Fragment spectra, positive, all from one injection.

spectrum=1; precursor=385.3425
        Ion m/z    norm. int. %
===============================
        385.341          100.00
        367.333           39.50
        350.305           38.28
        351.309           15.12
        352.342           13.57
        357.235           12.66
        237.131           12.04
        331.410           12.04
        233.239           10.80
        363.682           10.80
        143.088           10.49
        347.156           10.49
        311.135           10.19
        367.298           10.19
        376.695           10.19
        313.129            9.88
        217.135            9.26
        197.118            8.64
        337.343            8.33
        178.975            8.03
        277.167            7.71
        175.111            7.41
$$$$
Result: Ion formula probably C22H45N2O3+. A better scan would help confirm this. Observed at 344 s.

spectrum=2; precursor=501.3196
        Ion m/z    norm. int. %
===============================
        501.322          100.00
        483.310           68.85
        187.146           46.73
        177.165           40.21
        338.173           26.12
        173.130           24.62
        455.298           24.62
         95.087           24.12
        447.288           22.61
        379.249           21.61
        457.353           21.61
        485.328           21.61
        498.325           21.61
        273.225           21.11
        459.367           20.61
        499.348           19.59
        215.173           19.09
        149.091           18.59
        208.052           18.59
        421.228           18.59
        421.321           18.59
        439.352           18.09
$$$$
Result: Composition C30H45O6+; not identified further. A better scan would help confirm this. Observed at 349 s.

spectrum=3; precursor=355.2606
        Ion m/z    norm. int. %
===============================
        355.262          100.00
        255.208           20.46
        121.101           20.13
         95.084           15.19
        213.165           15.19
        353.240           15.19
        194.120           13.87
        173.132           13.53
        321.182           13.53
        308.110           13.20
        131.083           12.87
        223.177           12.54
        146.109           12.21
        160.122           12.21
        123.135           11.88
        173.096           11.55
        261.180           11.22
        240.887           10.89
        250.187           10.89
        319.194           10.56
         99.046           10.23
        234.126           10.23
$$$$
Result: Composition C24H35O2+; not identified further. A better scan would help confirm this. Observed at 345 s.

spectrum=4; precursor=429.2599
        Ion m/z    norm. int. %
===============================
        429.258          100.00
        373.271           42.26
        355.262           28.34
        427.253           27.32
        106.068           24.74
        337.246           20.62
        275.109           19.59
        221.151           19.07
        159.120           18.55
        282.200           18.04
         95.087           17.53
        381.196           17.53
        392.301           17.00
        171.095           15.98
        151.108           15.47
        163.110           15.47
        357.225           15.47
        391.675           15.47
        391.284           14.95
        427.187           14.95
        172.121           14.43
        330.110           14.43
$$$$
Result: Ion formula probably C24H38NaO5+. A better scan would help confirm this. Observed at 322 s.

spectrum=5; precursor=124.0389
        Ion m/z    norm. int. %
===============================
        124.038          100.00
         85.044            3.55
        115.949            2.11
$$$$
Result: Composition C6H6NO2+; not identified further. A better scan would help confirm this. Observed at 327 s.

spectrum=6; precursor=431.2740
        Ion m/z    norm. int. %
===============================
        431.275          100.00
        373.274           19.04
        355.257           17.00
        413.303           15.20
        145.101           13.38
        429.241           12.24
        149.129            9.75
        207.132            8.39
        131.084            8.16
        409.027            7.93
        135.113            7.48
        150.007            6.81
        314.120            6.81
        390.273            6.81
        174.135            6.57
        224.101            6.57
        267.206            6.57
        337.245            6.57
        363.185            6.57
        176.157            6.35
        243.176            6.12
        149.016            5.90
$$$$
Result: Ion formula probably C24H40NaO5+. A better scan would help confirm this. Observed at 325 s.

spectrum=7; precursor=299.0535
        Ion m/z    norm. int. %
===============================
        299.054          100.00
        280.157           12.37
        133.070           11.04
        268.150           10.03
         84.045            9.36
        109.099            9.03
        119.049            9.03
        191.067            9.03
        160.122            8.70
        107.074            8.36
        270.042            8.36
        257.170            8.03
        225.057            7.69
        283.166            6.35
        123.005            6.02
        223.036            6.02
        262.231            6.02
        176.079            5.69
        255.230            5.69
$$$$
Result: Ion formula probably C16H11O6+. A better scan would help confirm this. Observed at 327 s.

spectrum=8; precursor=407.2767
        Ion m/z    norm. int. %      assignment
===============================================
        389.267          100.00 C24H37O4+ (loss of H2O)
        371.259           87.40 C24H35O3+ (loss of 2 H2O)
        353.244           84.13 C24H33O2+ (loss of 3 H2O)
        407.278           83.15 C24H39O5+ precursor
        390.271           38.82
        372.258           33.08
        339.216           21.41 C19H31O5+ (loss of C5H8)
        307.235           16.82
        243.137           15.67
        325.256           15.49
        213.163           14.92       C16H21+
        405.257           14.15
        343.267           13.20 C23H35O2+ (loss of CH2O2 + H2O)
        145.098           12.81
        241.156           12.24
        405.191           12.05
        355.259           11.47
        401.270           10.33
        147.116           10.13       C11H15+
        405.300           10.13
        171.119            9.75
        358.231            9.56
$$$$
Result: Composition C24H39O5+; not identified further. A better scan would help confirm this. Observed at 320 s.

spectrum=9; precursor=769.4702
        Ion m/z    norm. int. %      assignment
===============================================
        457.367          100.00     C30H49O3+
        439.357           56.49     C30H47O2+
        149.131           18.24       C11H17+
        458.363           17.36
        219.174           17.05      C15H23O+
        163.057           15.00
        571.393           15.00     C35H55O6+
        133.044           13.82
        189.158           13.53
        421.348           12.94
        753.528           12.06
        177.165           11.77       C13H21+
        457.983           11.77
        751.360           11.47
        607.414           11.18     C35H59O8+
        630.372           11.18
        249.113           10.59     C14H17O4+
        409.342           10.59      C29H45O+
        511.303           10.59
        589.301           10.59
        599.711           10.59
        753.931           10.30
$$$$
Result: Ion formula probably C41H69O13+. Observed at 337 s.
Possible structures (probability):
  14% CC(=CCCC1(CO)CCC2(CO)C(CCC3C4(C)CCC(OC5OCC(O)C(O)C5OC5OC(CO)C(O)C(O)C5O)C(C)(C)C4CCC32C)C1O)CO as [M+H-H2O]+
  4% CC12CCC(C(C)(C)O)(OC3CC4C5(C)CCC(OC6OCC(O)C(O)C6OC6OC(CO)C(O)C(O)C6O)C(C)(C)C5CCC4(C)C4(C)CCC1C34)O2 as [M+H]+
  82% something else

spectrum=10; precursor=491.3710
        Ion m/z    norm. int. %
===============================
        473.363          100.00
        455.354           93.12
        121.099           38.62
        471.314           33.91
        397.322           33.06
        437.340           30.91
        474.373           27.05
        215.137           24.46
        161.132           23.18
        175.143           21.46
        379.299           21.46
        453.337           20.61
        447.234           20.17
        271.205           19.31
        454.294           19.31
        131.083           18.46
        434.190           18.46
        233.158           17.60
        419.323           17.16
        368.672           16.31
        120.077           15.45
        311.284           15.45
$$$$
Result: Ion formula probably C30H51O5+. Much of the strong signal is not assigned to this ion. Observed at 350 s.

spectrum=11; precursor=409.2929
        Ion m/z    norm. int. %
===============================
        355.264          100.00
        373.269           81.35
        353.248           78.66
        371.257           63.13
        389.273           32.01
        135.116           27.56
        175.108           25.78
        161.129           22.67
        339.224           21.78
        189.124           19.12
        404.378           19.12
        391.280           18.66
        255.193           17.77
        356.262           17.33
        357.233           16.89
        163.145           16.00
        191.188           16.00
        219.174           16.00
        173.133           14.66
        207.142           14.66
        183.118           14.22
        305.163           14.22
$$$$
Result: Ion formula probably C24H41O5+. Observed at 335 s.

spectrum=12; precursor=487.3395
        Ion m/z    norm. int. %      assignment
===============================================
        487.340          100.00 C30H47O5+ precursor
        441.341           56.40 C29H45O3+ (loss of CH2O2)
        469.327           52.00 C30H45O4+ (loss of H2O)
        187.144           43.16
        423.313           33.03 C25H43O5+ (loss of C5H4)
        133.102           32.15       C10H13+
        441.292           31.71
        231.141           30.83
        350.261           30.40
        407.297           27.76 C28H39O2+ (loss of C2H8O3)
        453.300           27.76 C29H41O4+ (loss of CH6O)
        245.152           25.56     C16H21O2+
        451.316           25.56 C30H43O3+ (loss of 2 H2O)
        471.312           24.67 C29H43O5+ (loss of CH4)
        217.159           23.79      C15H21O+
        119.084           23.35        C9H11+
        149.097           23.35      C10H13O+
        257.071           23.35
        174.137           21.58
        157.103           20.26
        443.344           20.26
        389.289           19.82
$$$$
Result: Ion formula probably C30H47O5+. Observed at 339 s.
Possible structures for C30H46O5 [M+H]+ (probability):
  10% Quillaic acid, CC1(C)CCC2(C(=O)O)C(O)CC3(C)C(=CCC4C5(C)CCC(O)C(C)(C=O)C5CCC43C)C2C1
  4% actinidic acid, C=C1CCC2(C(=O)O)CCC3(C)C(=CCC4C5(C)CC(O)C(O)C(C)(CO)C5CCC43C)C2C1C
  86% something else

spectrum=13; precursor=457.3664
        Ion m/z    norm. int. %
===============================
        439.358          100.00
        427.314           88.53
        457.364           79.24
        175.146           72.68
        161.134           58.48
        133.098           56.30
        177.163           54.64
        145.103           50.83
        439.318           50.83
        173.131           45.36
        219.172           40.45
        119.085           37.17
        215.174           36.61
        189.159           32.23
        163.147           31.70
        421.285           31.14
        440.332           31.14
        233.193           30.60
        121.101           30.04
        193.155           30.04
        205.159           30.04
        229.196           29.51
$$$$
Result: Composition C30H49O3+; not identified further. Observed at 350 s.

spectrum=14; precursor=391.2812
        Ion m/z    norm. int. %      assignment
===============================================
        373.274          100.00 C24H37O3+ (loss of H2O)
        355.262           81.74 C24H35O2+ (loss of 2 H2O)
        389.268           27.78
        161.131           24.38       C12H17+
        374.276           21.51
        371.256           20.61
        147.115           16.66       C11H15+
        391.286           14.88 C24H39O4+ precursor
        193.121           13.98     C12H17O2+
        207.134           13.98
        356.260           13.98
        145.100           12.72       C11H13+
        335.231           11.83
         81.072           11.47
        353.245           11.47
        261.180           10.93
        128.060            9.86
        213.168            9.50
        223.173            9.14
        195.133            8.96
        157.105            8.60
        221.148            8.06
$$$$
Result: Tentatively cholic acid, CC(CCC(=O)O)C1CCC2C3C(O)CC4CC(O)CCC4(C)C3CC(O)C12C or a related isomer (C24H40O5, [M+H-H2O]+). Likely class: Steroids and steroid derivatives. Observed at 344 s.
Possible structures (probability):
  6% 3beta-Hydroxy-11-oxo-5beta-cholan-24-oic Acid, CC(CCC(=O)O)C1CCC2C3CCC4CC(O)CCC4(C)C3C(=O)CC12C as [M+H]+
  4% cholic acid, CC(CCC(=O)O)C1CCC2C3C(O)CC4CC(O)CCC4(C)C3CC(O)C12C as [M+H-H2O]+
  4% 3a,7k-chenodeoxy-cholic-acid, CC(CCC(=O)O)C1CCC2C3C(=O)CC4CC(O)CCC4(C)C3CCC12C as [M+H]+
  86% something else

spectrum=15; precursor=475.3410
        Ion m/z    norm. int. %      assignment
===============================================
        177.163          100.00       C13H21+
        457.330           35.99 C29H45O4+ (loss of H2O)
        173.133           31.76       C13H17+
        432.277           20.85
        439.320           17.13 C29H43O3+ (loss of 2 H2O)
        473.315           15.88
        431.281           15.38 C26H39O5+ (loss of C3H8)
        123.118           12.16        C9H15+
        253.146           11.66
        119.086           11.16        C9H11+
        411.337           10.92
        473.427           10.67
        475.336           10.67
        199.148            9.92       C15H19+
        458.326            9.92
        160.119            9.68
        388.095            9.68
        466.268            9.68
        335.247            9.43
        186.145            9.18
        375.245            9.18
        455.319            9.18
$$$$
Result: Ion formula probably C29H47O5+. Observed at 321 s.

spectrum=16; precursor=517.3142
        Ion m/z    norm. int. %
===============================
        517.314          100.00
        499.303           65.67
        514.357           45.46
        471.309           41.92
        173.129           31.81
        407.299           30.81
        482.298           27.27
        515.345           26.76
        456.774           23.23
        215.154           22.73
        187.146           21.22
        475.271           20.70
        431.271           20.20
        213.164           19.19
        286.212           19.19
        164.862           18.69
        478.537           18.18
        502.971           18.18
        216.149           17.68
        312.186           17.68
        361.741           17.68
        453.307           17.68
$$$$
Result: Ion formula probably C30H45O7+. Much of the strong signal is not assigned to this ion. Observed at 348 s.

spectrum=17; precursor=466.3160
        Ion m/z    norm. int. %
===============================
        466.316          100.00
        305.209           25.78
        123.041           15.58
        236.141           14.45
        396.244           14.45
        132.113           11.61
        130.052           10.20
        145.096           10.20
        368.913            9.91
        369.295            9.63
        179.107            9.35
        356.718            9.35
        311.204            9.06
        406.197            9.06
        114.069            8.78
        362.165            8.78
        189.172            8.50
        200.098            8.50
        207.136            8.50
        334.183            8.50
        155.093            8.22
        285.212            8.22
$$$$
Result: Ion formula probably C26H44NO6+. A better scan would help confirm this. Observed at 335 s.

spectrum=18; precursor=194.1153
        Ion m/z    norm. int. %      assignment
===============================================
        194.115          100.00 C11H16NO2+ precursor
        135.042           21.84 C8H7O2+ (loss of C3H9N)
        188.966           13.02
        169.110           10.73
        170.940            6.90
$$$$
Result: Likely formula C11H15NO2 ([M+H]+, ion C11H16NO2+). A better scan would help confirm this. Observed at 317 s.

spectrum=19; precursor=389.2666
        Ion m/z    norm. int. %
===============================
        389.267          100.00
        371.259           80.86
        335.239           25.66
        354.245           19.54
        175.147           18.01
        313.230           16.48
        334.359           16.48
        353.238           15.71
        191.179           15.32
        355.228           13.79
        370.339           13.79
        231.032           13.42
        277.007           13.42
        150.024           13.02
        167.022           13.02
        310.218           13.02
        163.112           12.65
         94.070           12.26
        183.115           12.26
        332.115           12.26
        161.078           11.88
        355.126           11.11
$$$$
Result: Composition C24H37O4+; not identified further. A better scan would help confirm this. Much of the strong signal is not assigned to this ion. Observed at 341 s.

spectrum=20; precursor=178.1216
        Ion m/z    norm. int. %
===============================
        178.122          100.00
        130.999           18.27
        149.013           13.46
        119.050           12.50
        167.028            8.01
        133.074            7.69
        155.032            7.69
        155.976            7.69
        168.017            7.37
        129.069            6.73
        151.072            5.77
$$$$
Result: Ion formula probably C11H16NO+. A better scan would help confirm this. Observed at 344 s.

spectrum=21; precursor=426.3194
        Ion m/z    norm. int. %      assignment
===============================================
        355.264          100.00 C24H35O2+ (loss of H9NO3)
        373.274           97.61 C24H37O3+ (loss of 2 H2O + NH3)
        426.317           61.52 C24H44NO5+ precursor
        356.263           46.02
        374.270           37.30 C23H36NO3+ (loss of CH8O2)
        354.264           21.03 C20H36NO4+ (loss of C4H8O)
        245.155           20.63
        269.192           14.28
        332.164           14.28
        155.012           13.49
        401.255           13.49
        199.146           13.10       C15H19+
        375.275           13.10
        338.252           12.70
        243.132           12.30
        371.283           12.30
        416.257           11.90
        418.725           11.90
        423.696           11.51
        353.238           11.11
        368.169           11.11
        406.132           11.11
$$$$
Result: Ion formula probably C24H44NO5+. Likely class: Steroids and steroid derivatives. Observed at 346 s.

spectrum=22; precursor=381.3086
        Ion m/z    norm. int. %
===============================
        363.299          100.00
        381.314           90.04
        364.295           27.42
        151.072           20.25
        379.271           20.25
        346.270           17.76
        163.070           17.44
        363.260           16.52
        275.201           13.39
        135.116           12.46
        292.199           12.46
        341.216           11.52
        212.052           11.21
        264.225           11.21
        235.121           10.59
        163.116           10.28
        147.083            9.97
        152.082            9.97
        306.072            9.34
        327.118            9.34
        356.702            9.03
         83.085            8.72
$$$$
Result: Ion formula probably C22H41N2O3+. A better scan would help confirm this. Observed at 336 s.

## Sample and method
Organism or sample type: Mus musculus
Mass spectrometer: maXis
Study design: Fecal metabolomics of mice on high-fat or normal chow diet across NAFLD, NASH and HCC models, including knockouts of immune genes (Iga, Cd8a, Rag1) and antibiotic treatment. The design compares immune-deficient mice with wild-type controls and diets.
Time: 2 months
Extract: ethanol-water (9:1)
Method: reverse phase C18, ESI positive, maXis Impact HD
Antibiotics: none
Material: feces
Strain: C57Bl/6
Treatment: normal chow diet
Study: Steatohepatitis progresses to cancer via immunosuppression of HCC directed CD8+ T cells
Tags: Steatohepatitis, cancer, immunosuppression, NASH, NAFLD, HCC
